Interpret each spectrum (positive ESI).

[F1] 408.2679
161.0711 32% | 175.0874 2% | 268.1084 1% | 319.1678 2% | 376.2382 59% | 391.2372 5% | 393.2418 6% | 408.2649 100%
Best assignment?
Ion C25H34N3O2+, likely [M+H]+ of C25H33N3O2; structure open. Eluted at 4360 s.
Structure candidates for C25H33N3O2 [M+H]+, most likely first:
- Premarineosin A, COC1=CC(c2ccc[nH]2)=NC12OC(C)CC1CCCCCCCc3ccc([nH]3)C12: 0.21
- COC1=CC(c2ccc[nH]2)=NC1=Cc1ccc(CCCCCCCCCC(C)=O)[nH]1: 0.06
- CCCCC1CCCCC(O)Cc2cc1c(C=C1N=C(c3ccc[nH]3)C=C1OC)[nH]2 (in silico): 0.03
- other: 0.70
Annotated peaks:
- 161.0711: C9H9N2O+
- 376.2382: C24H30N3O+ loss of CH4O
- 391.2372: C25H31N2O2+ loss of NH3
- 408.2649: precursor

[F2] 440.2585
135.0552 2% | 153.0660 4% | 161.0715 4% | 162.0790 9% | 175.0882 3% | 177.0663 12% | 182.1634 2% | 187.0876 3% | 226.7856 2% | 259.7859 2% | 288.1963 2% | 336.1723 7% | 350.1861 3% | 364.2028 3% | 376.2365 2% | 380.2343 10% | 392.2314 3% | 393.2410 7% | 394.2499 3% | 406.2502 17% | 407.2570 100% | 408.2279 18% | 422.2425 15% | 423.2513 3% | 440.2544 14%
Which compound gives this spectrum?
Formula candidates: C25H34N3O4+, score 0.20. Precursor loses C2H4O2 to 380.2343. Eluted at 4360 s.

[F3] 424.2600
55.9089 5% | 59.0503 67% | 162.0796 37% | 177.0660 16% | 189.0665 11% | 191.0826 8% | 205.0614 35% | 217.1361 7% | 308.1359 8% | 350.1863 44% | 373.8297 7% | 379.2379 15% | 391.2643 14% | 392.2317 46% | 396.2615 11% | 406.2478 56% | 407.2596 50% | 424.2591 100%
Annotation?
Ion C25H34N3O3+, likely [M+H]+ of C25H33N3O3; structure open. Eluted at 4360 s.
Annotated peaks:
- 59.0503: C3H7O+
- 162.0796: C9H10N2O+•
- 177.0660: C9H9N2O2+
- 189.0665: C10H9N2O2+
- 191.0826: C10H11N2O2+
- 205.0614: C10H9N2O3+
- 350.1863: C21H24N3O2+ loss of C4H10O
- 379.2379: C24H31N2O2+ loss of CH3NO
- 406.2478: C25H32N3O2+ loss of H2O
- 407.2596: C25H33N3O2+•
- 424.2591: precursor

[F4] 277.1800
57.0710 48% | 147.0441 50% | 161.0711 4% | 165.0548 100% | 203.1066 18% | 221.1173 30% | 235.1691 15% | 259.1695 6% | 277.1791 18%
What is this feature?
[M+H]+ of C17H24O3, probably 3,5-Di-tert-butyl-4-hydroxycinnamic acid, (E)-, CC(C)(C)c1cc(C=CC(=O)O)cc(C(C)(C)C)c1O. Likely class: Cinnamic acids and derivatives. Eluted at 4361 s.
Structure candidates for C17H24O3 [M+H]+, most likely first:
- 3,5-Di-tert-butyl-4-hydroxycinnamic acid, (E)-, CC(C)(C)c1cc(C=CC(=O)O)cc(C(C)(C)C)c1O: 0.71
- 6,8-ditert-butyl-2-hydroxy-2,3-dihydrochromen-4-one, CC(C)(C)c1cc2c(c(C(C)(C)C)c1)OC(O)CC2=O: 0.04
- other: 0.25
Annotated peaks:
- 57.0710: C4H9+ (*C(C)(C)C)
- 147.0441: C9H7O2+ coumaroyl acylium
- 165.0548: C9H9O3+
- 203.1066: C13H15O2+ loss of C4H10O
- 221.1173: C13H17O3+ (*c1cc(C=CC(=O)O)cc(C(C)(C)C)c1O)
- 235.1691: C15H23O2+ loss of C2H2O
- 259.1695: C17H23O2+ loss of H2O
- 277.1791: precursor

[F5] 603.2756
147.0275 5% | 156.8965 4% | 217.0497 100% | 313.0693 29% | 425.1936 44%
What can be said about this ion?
Formula candidates: C37H40NaO6+, score 0.10. Eluted at 4361 s.

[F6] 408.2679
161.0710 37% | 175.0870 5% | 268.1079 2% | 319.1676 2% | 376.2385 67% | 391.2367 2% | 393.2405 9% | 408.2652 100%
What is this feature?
Ion C25H34N3O2+, likely [M+H]+ of C25H33N3O2; structure open. Eluted at 4362 s.
Structure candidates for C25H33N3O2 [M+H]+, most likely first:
- Premarineosin A, COC1=CC(c2ccc[nH]2)=NC12OC(C)CC1CCCCCCCc3ccc([nH]3)C12: 0.21
- COC1=CC(c2ccc[nH]2)=NC1=Cc1ccc(CCCCCCCCCC(C)=O)[nH]1: 0.06
- CCCCC1CCCCC(O)Cc2cc1c(C=C1N=C(c3ccc[nH]3)C=C1OC)[nH]2 (in silico): 0.03
- other: 0.70
Annotated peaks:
- 161.0710: C9H9N2O+
- 175.0870: C10H11N2O+
- 376.2385: C24H30N3O+ loss of CH4O
- 393.2405: C24H31N3O2+•
- 408.2652: precursor

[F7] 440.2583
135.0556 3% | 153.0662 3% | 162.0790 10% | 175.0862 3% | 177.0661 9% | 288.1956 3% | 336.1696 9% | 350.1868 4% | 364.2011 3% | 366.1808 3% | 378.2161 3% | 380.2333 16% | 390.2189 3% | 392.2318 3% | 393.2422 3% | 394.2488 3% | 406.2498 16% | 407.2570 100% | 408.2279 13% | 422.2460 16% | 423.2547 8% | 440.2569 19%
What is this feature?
Formula candidates: C25H34N3O4+, score 0.41. Precursor loses H2O to 422.2460. Eluted at 4362 s.

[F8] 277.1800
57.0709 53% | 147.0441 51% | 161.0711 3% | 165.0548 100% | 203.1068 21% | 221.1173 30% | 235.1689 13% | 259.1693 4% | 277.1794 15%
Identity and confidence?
[M+H]+ of C17H24O3, probably 3,5-Di-tert-butyl-4-hydroxycinnamic acid, (E)-, CC(C)(C)c1cc(C=CC(=O)O)cc(C(C)(C)C)c1O. Likely class: Cinnamic acids and derivatives. Eluted at 4362 s.
Structure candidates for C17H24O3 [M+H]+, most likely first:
- 3,5-Di-tert-butyl-4-hydroxycinnamic acid, (E)-, CC(C)(C)c1cc(C=CC(=O)O)cc(C(C)(C)C)c1O: 0.71
- 6,8-ditert-butyl-2-hydroxy-2,3-dihydrochromen-4-one, CC(C)(C)c1cc2c(c(C(C)(C)C)c1)OC(O)CC2=O: 0.04
- other: 0.25
Annotated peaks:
- 57.0709: C4H9+ (*C(C)(C)C)
- 147.0441: C9H7O2+ coumaroyl acylium
- 165.0548: C9H9O3+
- 203.1068: C13H15O2+ loss of C4H10O
- 221.1173: C13H17O3+ (*c1cc(C=CC(=O)O)cc(C(C)(C)C)c1O)
- 235.1689: C15H23O2+ loss of C2H2O
- 259.1693: C17H23O2+ loss of H2O
- 277.1794: precursor

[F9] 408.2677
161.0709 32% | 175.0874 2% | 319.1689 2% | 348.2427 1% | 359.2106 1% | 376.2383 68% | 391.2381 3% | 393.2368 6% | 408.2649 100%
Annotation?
Ion C25H34N3O2+, likely [M+H]+ of C25H33N3O2; structure open. Eluted at 4365 s.
Structure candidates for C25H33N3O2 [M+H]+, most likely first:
- Premarineosin A, COC1=CC(c2ccc[nH]2)=NC12OC(C)CC1CCCCCCCc3ccc([nH]3)C12: 0.21
- COC1=CC(c2ccc[nH]2)=NC1=Cc1ccc(CCCCCCCCCC(C)=O)[nH]1: 0.06
- CCCCC1CCCCC(O)Cc2cc1c(C=C1N=C(c3ccc[nH]3)C=C1OC)[nH]2 (in silico): 0.03
- other: 0.70
Annotated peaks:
- 161.0709: C9H9N2O+
- 376.2383: C24H30N3O+ loss of CH4O
- 391.2381: C25H31N2O2+ loss of NH3
- 408.2649: precursor

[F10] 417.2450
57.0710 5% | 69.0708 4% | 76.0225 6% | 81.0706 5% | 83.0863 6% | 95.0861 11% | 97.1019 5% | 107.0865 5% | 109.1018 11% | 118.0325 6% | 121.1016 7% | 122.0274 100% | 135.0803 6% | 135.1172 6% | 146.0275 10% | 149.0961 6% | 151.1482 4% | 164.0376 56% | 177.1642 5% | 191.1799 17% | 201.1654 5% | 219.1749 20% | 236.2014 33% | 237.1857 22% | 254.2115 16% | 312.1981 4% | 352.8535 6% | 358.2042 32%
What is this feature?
Low-mass fragments fit 135.1172 C10H15+, 121.1016 C9H13+, 109.1018 C8H13+, 97.1019 C7H13+, 95.0861 C7H11+, 83.0863 C6H11+. Eluted at 4365 s.

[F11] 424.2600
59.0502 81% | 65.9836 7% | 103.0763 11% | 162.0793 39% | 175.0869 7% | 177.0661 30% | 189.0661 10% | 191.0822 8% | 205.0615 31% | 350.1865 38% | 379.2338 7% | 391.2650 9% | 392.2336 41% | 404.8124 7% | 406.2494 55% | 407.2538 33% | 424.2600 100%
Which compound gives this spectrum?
Ion C25H34N3O3+, likely [M+H]+ of C25H33N3O3; structure open. Eluted at 4365 s.
Annotated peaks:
- 59.0502: C3H7O+
- 103.0763: C5H11O2+
- 162.0793: C9H10N2O+•
- 175.0869: C10H11N2O+
- 177.0661: C9H9N2O2+
- 189.0661: C10H9N2O2+
- 191.0822: C10H11N2O2+
- 205.0615: C10H9N2O3+
- 350.1865: C21H24N3O2+ loss of C4H10O
- 392.2336: C24H30N3O2+ loss of CH4O
- 406.2494: C25H32N3O2+ loss of H2O
- 424.2600: precursor

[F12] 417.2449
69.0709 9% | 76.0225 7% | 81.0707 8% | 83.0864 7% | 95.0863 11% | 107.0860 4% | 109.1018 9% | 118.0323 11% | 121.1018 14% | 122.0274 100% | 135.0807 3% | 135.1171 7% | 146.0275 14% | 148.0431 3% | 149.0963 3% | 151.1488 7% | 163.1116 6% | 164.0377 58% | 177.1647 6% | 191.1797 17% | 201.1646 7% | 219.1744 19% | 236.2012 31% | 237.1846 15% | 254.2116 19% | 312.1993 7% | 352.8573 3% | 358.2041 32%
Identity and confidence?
Low-mass fragments fit 151.1488 C11H19+, 135.1171 C10H15+, 121.1018 C9H13+, 109.1018 C8H13+, 95.0863 C7H11+, 83.0864 C6H11+, 81.0707 C6H9+, 69.0709 C5H9+. Eluted at 4367 s.

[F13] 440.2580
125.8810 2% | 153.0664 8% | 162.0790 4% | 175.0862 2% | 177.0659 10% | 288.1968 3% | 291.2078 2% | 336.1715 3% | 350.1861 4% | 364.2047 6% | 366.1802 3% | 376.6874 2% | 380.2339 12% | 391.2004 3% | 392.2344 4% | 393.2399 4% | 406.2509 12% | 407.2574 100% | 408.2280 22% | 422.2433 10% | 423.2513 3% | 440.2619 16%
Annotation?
Formula candidates: C25H34N3O4+, score 0.10. Precursor loses C2H4O2 to 380.2339. Low-mass fragments fit 153.0664 C7H9N2O2+. Eluted at 4367 s.

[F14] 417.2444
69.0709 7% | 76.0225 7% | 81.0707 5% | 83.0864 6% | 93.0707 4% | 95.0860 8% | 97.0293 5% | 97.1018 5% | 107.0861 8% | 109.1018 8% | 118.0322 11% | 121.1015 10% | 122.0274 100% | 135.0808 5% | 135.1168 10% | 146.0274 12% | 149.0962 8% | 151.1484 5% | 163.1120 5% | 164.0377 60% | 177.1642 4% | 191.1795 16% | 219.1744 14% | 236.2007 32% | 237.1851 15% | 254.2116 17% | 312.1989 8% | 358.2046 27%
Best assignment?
Formula candidates: C20H37N2O5S+, score 0.17. Low-mass fragments fit 135.1168 C10H15+, 121.1015 C9H13+, 109.1018 C8H13+, 107.0861 C8H11+, 95.0860 C7H11+, 83.0864 C6H11+, 81.0707 C6H9+, 69.0709 C5H9+. Eluted at 4368 s.

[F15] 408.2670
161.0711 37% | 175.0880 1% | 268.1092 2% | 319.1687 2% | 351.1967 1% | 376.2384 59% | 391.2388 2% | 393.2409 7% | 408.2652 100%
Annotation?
Ion C25H34N3O2+, likely [M+H]+ of C25H33N3O2; structure open. This scan alone may not settle the call. Eluted at 4368 s.
Structure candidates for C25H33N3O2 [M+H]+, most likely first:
- Premarineosin A, COC1=CC(c2ccc[nH]2)=NC12OC(C)CC1CCCCCCCc3ccc([nH]3)C12: 0.27
- COC1=CC(c2ccc[nH]2)=NC1=Cc1ccc(CCCCCCCCCC(C)=O)[nH]1: 0.05
- other: 0.68
Annotated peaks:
- 161.0711: C9H9N2O+
- 376.2384: C24H30N3O+ loss of CH4O
- 393.2409: C24H31N3O2+•
- 408.2652: precursor

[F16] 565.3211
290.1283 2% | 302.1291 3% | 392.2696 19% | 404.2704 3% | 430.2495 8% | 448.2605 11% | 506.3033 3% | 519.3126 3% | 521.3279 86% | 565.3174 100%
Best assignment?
Formula candidates: C35H41N4O3+, score 0.11. Precursor loses CO2 to 521.3279. Eluted at 4369 s.

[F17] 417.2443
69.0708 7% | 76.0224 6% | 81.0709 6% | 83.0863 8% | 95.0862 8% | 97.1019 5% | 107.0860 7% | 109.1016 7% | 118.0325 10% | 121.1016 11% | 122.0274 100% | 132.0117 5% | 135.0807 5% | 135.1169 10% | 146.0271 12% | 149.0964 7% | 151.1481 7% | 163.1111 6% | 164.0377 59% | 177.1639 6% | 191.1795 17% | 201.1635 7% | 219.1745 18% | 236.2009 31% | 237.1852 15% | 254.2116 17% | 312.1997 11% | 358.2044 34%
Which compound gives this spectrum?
Formula candidates: C20H37N2O5S+, score 0.16. Low-mass fragments fit 151.1481 C11H19+, 135.1169 C10H15+, 121.1016 C9H13+, 109.1016 C8H13+, 107.0860 C8H11+, 95.0862 C7H11+, 83.0863 C6H11+, 81.0709 C6H9+, 69.0708 C5H9+. Eluted at 4369 s.

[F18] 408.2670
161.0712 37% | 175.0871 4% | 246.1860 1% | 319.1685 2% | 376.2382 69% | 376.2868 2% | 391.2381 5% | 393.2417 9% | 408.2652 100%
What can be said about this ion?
Ion C25H34N3O2+, likely [M+H]+ of C25H33N3O2; structure open. This scan alone may not settle the call. Eluted at 4370 s.
Structure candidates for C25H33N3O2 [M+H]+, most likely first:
- Premarineosin A, COC1=CC(c2ccc[nH]2)=NC12OC(C)CC1CCCCCCCc3ccc([nH]3)C12: 0.27
- COC1=CC(c2ccc[nH]2)=NC1=Cc1ccc(CCCCCCCCCC(C)=O)[nH]1: 0.05
- other: 0.68
Annotated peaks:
- 161.0712: C9H9N2O+
- 175.0871: C10H11N2O+
- 376.2382: C24H30N3O+ loss of CH4O
- 391.2381: C25H31N2O2+ loss of NH3
- 393.2417: C24H31N3O2+•
- 408.2652: precursor

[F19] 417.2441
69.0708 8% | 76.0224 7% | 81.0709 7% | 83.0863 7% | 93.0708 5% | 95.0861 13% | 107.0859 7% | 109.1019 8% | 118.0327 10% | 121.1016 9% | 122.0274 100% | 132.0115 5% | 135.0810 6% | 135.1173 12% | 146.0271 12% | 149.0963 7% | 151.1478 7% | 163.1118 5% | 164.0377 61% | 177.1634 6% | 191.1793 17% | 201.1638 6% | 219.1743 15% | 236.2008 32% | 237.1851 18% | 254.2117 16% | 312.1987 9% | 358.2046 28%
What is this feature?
Formula candidates: C20H37N2O5S+, score 0.15. Low-mass fragments fit 151.1478 C11H19+, 135.1173 C10H15+, 135.0810 C9H11O+, 121.1016 C9H13+, 109.1019 C8H13+, 107.0859 C8H11+, 95.0861 C7H11+, 93.0708 C7H9+, 83.0863 C6H11+, 81.0709 C6H9+, 69.0708 C5H9+. Eluted at 4371 s.

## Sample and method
Species: Streptomyces coelicolor
Mass spectrometer: Diones UltiMate 3000
Preparation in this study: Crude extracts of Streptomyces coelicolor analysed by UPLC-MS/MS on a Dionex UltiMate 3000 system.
Data set: Streptomyces data August 2019
